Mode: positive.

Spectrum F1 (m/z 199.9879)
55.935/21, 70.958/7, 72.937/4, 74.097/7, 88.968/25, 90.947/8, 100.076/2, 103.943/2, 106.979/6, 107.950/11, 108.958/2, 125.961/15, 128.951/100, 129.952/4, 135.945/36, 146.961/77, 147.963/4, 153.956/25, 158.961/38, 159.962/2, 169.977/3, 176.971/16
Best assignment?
Likely inorganic or metal-containing ion. Elutes at 3.8 min.

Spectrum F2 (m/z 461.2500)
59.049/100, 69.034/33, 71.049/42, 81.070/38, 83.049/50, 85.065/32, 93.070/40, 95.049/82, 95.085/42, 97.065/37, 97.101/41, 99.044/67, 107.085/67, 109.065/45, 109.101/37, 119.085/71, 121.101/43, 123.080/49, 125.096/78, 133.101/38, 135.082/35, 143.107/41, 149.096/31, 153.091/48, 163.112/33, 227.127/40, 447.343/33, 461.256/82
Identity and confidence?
Likely formula C26H36O7 ([M+H]+, ion C26H37O7+). This scan alone may not settle the call. Elutes at 3.8 min.
Peaks:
  461.256 C26H37O7+ (precursor)
  227.127 C12H19O4+
  163.112 C11H15O+
  153.091 C9H13O2+
  149.096 C10H13O+
  143.107 C8H15O2+
  133.101 C10H13+
  121.101 C9H13+
  119.085 C9H11+
  109.101 C8H13+
  109.065 C7H9O+
  107.085 C8H11+
  99.044 C5H7O2+
  97.101 C7H13+
  97.065 C6H9O+
  95.085 C7H11+
  95.049 C6H7O+
  93.070 C7H9+
  85.065 C5H9O+
  83.049 C5H7O+
  81.070 C6H9+
  71.049 C4H7O+
  69.034 C4H5O+
  59.049 C3H7O+

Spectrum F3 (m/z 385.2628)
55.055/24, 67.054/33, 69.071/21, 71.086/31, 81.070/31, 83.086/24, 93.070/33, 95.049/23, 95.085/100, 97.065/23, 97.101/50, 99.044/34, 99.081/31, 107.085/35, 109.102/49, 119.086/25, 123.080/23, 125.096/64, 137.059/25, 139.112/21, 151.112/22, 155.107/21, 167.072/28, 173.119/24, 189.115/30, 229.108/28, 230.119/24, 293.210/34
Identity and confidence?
Low-mass fragments fit 119.086 C9H11+, 109.102 C8H13+, 107.085 C8H11+, 99.081 C6H11O+, 97.101 C7H13+, 95.085 C7H11+, 93.070 C7H9+, 83.086 C6H11+, 81.070 C6H9+, 71.086 C5H11+, 69.071 C5H9+, 67.054 C5H7+, 55.055 C4H7+. Elutes at 3.8 min.

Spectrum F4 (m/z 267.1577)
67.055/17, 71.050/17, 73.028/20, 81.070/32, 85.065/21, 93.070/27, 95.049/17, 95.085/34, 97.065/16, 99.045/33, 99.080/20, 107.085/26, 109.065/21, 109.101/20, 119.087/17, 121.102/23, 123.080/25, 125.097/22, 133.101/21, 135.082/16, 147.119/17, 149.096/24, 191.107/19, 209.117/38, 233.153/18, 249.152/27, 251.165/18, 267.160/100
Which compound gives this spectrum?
Tentative composition C15H23O4+. Elutes at 3.8 min.
Peaks:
  267.160 C15H23O4+ (precursor)
  209.117 C12H17O3+ (loss of C3H6O)
  191.107 C12H15O2+ (loss of C3H8O2)
  149.096 C10H13O+
  133.101 C10H13+
  109.101 C8H13+
  109.065 C7H9O+
  107.085 C8H11+
  99.080 C6H11O+
  99.045 C5H7O2+
  97.065 C6H9O+
  95.085 C7H11+
  95.049 C6H7O+
  93.070 C7H9+
  85.065 C5H9O+
  81.070 C6H9+
  73.028 C3H5O2+
  71.050 C4H7O+
  67.055 C5H7+

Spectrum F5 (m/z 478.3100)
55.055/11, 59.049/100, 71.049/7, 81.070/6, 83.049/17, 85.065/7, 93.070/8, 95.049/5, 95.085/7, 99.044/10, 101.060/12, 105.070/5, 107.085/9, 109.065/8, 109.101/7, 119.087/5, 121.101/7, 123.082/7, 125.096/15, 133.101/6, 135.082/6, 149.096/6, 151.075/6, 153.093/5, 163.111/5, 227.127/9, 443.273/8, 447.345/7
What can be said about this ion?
Formula candidates: C26H44N3O3S+, score 0.08. Low-mass fragments fit 133.101 C10H13+, 121.101 C9H13+, 119.087 C9H11+, 109.101 C8H13+, 107.085 C8H11+, 95.085 C7H11+, 93.070 C7H9+, 81.070 C6H9+, 59.049 C3H7O+, 55.055 C4H7+. Elutes at 3.8 min.

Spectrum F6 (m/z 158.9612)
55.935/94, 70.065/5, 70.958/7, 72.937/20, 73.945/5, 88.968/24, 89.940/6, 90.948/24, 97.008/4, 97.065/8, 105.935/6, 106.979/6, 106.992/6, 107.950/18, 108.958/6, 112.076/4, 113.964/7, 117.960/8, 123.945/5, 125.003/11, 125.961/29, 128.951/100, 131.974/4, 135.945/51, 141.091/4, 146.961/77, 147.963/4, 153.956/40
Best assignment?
Likely inorganic or metal-containing ion. Elutes at 3.8 min.

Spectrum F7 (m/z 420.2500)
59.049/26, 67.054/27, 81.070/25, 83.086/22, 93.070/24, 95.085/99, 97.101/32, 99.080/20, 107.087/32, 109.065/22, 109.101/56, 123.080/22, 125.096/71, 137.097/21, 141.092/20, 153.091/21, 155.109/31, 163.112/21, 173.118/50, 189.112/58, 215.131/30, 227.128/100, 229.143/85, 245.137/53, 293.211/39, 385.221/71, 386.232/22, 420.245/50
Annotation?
Low-mass fragments fit 141.092 C8H13O2+, 137.097 C9H13O+, 109.101 C8H13+, 107.087 C8H11+, 97.101 C7H13+, 95.085 C7H11+, 93.070 C7H9+, 83.086 C6H11+, 81.070 C6H9+, 67.054 C5H7+, 59.049 C3H7O+. Elutes at 3.8 min.

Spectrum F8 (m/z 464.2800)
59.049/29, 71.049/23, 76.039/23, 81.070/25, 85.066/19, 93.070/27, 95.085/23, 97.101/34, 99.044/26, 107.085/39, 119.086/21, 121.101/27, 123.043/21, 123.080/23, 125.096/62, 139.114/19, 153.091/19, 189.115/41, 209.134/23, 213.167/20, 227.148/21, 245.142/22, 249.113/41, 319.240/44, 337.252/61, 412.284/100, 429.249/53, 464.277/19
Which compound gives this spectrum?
Formula candidates: C29H38NO4+, score 0.54; C26H42NO4S+, score 0.27. Top candidate: [M+H]+ of C29H37NO4. If C29H38NO4+: fragment formulas: 337.252 C24H33O+, 319.240 C24H31+, 249.113 C14H17O4+, 209.134 C16H17+, 153.091 C9H13O2+, 123.043 C7H7O2+, 121.101 C9H13+, 119.086 C9H11+, 107.085 C8H11+, 99.044 C5H7O2+, 97.101 C7H13+, 95.085 C7H11+, 93.070 C7H9+, 85.066 C5H9O+, 81.070 C6H9+, 76.039 C2H6NO2+, 71.049 C4H7O+, 59.049 C3H7O+. Elutes at 3.8 min.

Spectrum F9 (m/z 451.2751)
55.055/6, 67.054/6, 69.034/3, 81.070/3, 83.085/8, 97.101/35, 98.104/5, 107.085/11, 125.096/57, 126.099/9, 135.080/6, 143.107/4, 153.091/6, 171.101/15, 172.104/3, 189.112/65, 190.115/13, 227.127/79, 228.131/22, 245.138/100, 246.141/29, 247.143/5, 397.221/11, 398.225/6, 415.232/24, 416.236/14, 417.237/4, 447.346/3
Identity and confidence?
Tentative composition C21H40NO9+. Elutes at 3.9 min.

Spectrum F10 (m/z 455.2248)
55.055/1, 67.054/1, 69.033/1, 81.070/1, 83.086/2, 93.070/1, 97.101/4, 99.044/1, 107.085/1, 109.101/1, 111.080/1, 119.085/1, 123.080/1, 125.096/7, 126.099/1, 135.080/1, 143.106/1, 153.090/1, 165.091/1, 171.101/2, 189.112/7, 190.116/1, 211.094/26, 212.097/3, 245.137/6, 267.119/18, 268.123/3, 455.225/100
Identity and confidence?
Tentative composition C21H36NaO9+. Elutes at 3.9 min.
Peaks:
  455.225 C21H36NaO9+ (precursor)
  267.119 C12H20NaO5+
  211.094 C9H16NaO4+
  189.112 C9H17O4+
  171.101 C9H15O3+
  135.080 C9H11O+
  107.085 C8H11+
  97.101 C7H13+
  83.086 C6H11+

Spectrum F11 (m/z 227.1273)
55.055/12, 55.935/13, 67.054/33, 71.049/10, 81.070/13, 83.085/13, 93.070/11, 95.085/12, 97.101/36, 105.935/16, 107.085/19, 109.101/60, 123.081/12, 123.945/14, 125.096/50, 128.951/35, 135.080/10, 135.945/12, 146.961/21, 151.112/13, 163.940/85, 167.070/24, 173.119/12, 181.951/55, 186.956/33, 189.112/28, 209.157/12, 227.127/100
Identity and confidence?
Composition C12H19O4+; not identified further. This scan alone may not settle the call. Elutes at 3.9 min.
Peaks:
  227.127 C12H19O4+ (precursor)
  189.112 C9H17O4+ (loss of C3H2)
  167.070 C9H11O3+ (loss of C3H8O)
  151.112 C10H15O+ (loss of C2H4O3)
  135.080 C9H11O+ (loss of C3H8O3)
  109.101 C8H13+
  107.085 C8H11+
  97.101 C7H13+
  95.085 C7H11+
  93.070 C7H9+
  83.085 C6H11+
  81.070 C6H9+
  71.049 C4H7O+
  67.054 C5H7+
  55.055 C4H7+

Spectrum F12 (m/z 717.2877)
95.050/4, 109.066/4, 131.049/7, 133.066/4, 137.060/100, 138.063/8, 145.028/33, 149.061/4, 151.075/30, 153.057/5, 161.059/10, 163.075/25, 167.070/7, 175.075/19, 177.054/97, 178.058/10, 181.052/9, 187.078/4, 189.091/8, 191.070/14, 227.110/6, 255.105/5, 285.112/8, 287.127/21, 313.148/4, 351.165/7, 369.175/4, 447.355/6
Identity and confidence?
Likely formula C40H44O12 ([M+H]+, ion C40H45O12+). Elutes at 3.9 min.
Peaks:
  351.165 C15H27O9+
  313.148 C12H25O9+
  287.127 C17H19O4+
  285.112 C17H17O4+
  191.070 C11H11O3+
  189.091 C12H13O2+
  177.054 C10H9O3+
  175.075 C11H11O2+
  167.070 C9H11O3+
  163.075 C10H11O2+
  161.059 C10H9O2+
  151.075 C9H11O2+
  145.028 C9H5O2+
  137.060 C8H9O2+
  133.066 C9H9O+
  131.049 C9H7O+
  109.066 C7H9O+
  95.050 C6H7O+

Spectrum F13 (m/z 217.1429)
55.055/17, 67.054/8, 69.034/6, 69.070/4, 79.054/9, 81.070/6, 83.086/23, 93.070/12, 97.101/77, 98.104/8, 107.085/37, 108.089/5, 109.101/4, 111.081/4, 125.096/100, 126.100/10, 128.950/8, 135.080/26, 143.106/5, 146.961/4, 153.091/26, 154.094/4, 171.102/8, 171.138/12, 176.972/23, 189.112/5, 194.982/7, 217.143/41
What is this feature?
[M+H]+ of C11H20O4; best candidate, uncertain: azelaic acid monoethyl ester, CCOC(=O)CCCCCCCC(=O)O. Elutes at 3.9 min.
Peaks:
  217.143 C11H21O4+ (precursor)
  189.112 C9H17O4+ (loss of C2H4)
  171.138 C10H19O2+ (loss of CH2O2)
  171.102 C9H15O3+ (loss of C2H6O)
  153.091 C9H13O2+ (loss of C2H8O2)
  143.106 C8H15O2+ (loss of C3H6O2)
  135.080 C9H11O+ (loss of C2H10O3)
  111.081 C7H11O+
  107.085 C8H11+
  97.101 C7H13+
  93.070 C7H9+
  83.086 C6H11+
  81.070 C6H9+
  79.054 C6H7+
  69.034 C4H5O+
  67.054 C5H7+
  55.055 C4H7+
Structure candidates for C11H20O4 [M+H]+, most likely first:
  54% azelaic acid monoethyl ester, CCOC(=O)CCCCCCCC(=O)O
  3% Undecanedioic acid, O=C(O)CCCCCCCCCC(=O)O
  43% other

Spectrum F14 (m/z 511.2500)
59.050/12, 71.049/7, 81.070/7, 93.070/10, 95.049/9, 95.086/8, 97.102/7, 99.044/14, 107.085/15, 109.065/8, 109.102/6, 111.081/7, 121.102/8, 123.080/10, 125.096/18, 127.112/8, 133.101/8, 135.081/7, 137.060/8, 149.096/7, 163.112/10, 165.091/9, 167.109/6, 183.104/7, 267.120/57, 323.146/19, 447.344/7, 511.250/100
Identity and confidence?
Tentative composition C24H40NaO10+. Elutes at 3.9 min.
Peaks:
  511.250 C24H40NaO10+ (precursor)
  323.146 C15H24NaO6+
  267.120 C12H20NaO5+
  165.091 C10H13O2+
  163.112 C11H15O+
  149.096 C10H13O+
  137.060 C8H9O2+
  135.081 C9H11O+
  133.101 C10H13+
  127.112 C8H15O+
  121.102 C9H13+
  111.081 C7H11O+
  109.102 C8H13+
  109.065 C7H9O+
  107.085 C8H11+
  99.044 C5H7O2+
  97.102 C7H13+
  95.086 C7H11+
  95.049 C6H7O+
  93.070 C7H9+
  81.070 C6H9+
  71.049 C4H7O+
  59.050 C3H7O+

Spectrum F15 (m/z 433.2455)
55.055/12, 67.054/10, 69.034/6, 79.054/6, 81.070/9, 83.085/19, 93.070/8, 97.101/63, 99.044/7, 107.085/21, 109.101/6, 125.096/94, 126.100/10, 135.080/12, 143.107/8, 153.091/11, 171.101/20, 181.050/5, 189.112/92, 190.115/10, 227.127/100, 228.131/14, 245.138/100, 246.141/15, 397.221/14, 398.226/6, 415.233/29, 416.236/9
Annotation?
Likely magnesium adduct ion: MgC18H39N3O5S+. Elutes at 3.9 min.

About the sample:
Organism: Homo sapiens
Instrument: Q Exactive
Preparation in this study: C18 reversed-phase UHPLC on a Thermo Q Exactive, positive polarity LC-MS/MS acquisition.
Method: C18 RP-UHPLC, positive mode, Q Exactive
Material: feces
Study: ONR HumanStudy
